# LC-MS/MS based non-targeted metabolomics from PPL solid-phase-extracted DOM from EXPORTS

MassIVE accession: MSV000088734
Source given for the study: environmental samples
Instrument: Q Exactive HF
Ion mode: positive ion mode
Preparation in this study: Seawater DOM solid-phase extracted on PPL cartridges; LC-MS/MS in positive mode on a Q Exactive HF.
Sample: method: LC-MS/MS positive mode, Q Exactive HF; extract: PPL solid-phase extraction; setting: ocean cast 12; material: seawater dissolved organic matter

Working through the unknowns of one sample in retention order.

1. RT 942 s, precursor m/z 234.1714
# VS (over 60%)
137.082 [C6H9N4+ (C6H11N lost)]; 161.082 [C8H9N4+ (C4H11N lost)]
# S (25 to 60%)
57.071 [C4H9+]; 178.109 [C8H12N5+ (C4H8 lost)]; 227.022
# M (5 to 25%)
68.050 [C4H6N+]; 95.061 [C5H7N2+]; 96.056 [C4H6N3+]; 98.097 [C6H12N+]; 120.056 [C6H6N3+]; 179.093; 211.028; 234.172 [precursor]
# W (up to 5%)
88.022; 193.054; 193.145; 219.138; 229.002
-> C12H20N5+; most likely C12H19N5 as [M+H]+. No structure assigned.

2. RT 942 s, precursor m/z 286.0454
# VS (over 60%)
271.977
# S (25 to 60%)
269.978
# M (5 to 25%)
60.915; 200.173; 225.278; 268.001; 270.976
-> Reads as inorganic or metal-containing ion.

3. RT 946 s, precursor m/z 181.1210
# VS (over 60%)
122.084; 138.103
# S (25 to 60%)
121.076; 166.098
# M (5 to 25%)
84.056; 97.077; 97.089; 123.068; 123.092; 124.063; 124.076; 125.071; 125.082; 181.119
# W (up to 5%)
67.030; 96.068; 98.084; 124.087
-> Small ions: 166.098 C8H12N3O+, 138.103 C7H12N3+, 125.082 C5H9N4+, 123.092 C7H11N2+, 121.076 C7H9N2+, 84.056 C3H6N3+. Formula: undetermined. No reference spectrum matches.

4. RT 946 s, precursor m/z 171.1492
# VS (over 60%)
72.045 [C3H6NO+ (C6H13N lost)]; 89.071 [C3H9N2O+ (C6H10 lost)]; 171.149 [precursor]
# S (25 to 60%)
83.086 [C6H11+ (C3H8N2O lost)]
# M (5 to 25%)
55.055 [C4H7+]; 73.047; 91.058; 130.068
# W (up to 5%)
114.074
-> C9H19N2O+; most likely C9H18N2O as [M+H]+. No structure assigned.
Candidates for C9H18N2O [M+H]+, with the chance of each: 3-Cyclohexyl-1,1-dimethylurea, CN(C)C(=O)NC1CCCCC1, p=0.14; not listed, p=0.86

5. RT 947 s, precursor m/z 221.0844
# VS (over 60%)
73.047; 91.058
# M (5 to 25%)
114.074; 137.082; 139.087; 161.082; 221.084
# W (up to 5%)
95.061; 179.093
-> Reads as metal adduct ion.

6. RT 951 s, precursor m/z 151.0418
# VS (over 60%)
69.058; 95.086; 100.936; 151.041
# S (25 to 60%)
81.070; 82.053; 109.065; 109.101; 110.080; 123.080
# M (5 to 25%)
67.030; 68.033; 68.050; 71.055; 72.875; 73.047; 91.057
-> Formula: undetermined. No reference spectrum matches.

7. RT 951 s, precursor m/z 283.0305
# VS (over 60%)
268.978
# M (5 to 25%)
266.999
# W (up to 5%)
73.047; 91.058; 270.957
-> Reads as inorganic or metal-containing ion.

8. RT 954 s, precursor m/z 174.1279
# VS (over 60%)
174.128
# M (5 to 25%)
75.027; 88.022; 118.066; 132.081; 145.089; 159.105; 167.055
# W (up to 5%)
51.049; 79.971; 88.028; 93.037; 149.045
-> Ion formula C12H16N+; adduct and structure open. This scan alone may not settle the call.

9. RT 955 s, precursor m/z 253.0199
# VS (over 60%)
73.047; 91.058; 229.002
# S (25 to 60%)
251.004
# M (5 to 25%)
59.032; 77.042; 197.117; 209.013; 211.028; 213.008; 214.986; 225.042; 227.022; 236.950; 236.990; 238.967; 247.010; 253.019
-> Probably not a sample metabolite as such: iron adduct ion, FeC7H17O4S+.

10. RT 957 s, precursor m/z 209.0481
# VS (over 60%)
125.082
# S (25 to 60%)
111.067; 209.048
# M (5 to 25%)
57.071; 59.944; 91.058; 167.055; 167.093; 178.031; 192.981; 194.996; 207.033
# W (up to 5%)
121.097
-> Small ions: 111.067 C4H7N4+. Formula: undetermined. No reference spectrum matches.

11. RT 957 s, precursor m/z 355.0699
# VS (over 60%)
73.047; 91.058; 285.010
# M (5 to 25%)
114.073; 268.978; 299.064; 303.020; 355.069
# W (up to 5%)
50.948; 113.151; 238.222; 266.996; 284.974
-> Reads as siloxane background ion.

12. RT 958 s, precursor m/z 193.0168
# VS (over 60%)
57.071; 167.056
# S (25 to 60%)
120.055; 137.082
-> Reads as siloxane background ion. This scan alone may not settle the call.

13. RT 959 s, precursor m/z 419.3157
# VS (over 60%)
71.086 [C5H11+]; 149.023 [C8H5O3+]
# S (25 to 60%)
57.071 [C4H9+]; 85.102 [C6H13+]
# W (up to 5%)
150.829; 170.980; 224.184; 293.177; 304.902
-> C26H43O4+; most likely C26H42O4 as [M+H]+. No structure assigned. Class: Benzene and substituted derivatives.
Candidates for C26H42O4 [M+H]+, with the chance of each: Diisononyl phthalate, CC(C)CCCCCCOC(=O)c1ccccc1C(=O)OCCCCCCC(C)C, p=0.30; Bis(3,5,5-trimethylhexyl) phthalate, CC(CCOC(=O)c1ccccc1C(=O)OCCC(C)CC(C)(C)C)CC(C)(C)C, p=0.05; bis(2,4-dimethylheptyl) benzene-1,2-dicarboxylate, CCCC(C)CC(C)COC(=O)c1ccccc1C(=O)OCC(C)CC(C)CCC, p=0.03; not listed, p=0.62
